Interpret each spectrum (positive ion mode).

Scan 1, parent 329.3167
57.0707 [9%] [C4H9+]
95.0862 [10%] [C7H11+]
97.0655 [9%] [C6H9O+]
98.9848 [46%]
99.0447 [9%] [C5H7O2+]
109.1017 [9%] [C8H13+]
174.0918 [11%]
268.2639 [100%] [C17H34NO+ (C2H7NO lost)]
269.2673 [13%]
295.2271 [15%]
-> Best ion formula, uncertain: C19H41N2O2+. Estimated probability 0.81. tR 1604 s.
Possible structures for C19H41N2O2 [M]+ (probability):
  CCCCCCCCCCCCCC(=O)NCCC[N+](C)(C)O (in silico), p=0.20
  none of these, p=0.80

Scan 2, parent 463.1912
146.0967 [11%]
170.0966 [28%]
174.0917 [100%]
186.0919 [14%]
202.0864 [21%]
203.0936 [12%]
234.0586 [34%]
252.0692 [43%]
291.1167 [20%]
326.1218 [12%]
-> Fragments with one fitting formula: 146.0967 C10H12N+. tR 1604 s.

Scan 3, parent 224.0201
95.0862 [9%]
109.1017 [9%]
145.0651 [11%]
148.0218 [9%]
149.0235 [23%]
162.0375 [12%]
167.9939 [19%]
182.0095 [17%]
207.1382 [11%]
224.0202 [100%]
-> Best ion formula, uncertain: C10H10NOS2+. The call may need more than this one scan. tR 1605 s.

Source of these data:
Source given for the study: environmental samples
Material: fracking fluid
Method: amino acid targeted analysis
Project: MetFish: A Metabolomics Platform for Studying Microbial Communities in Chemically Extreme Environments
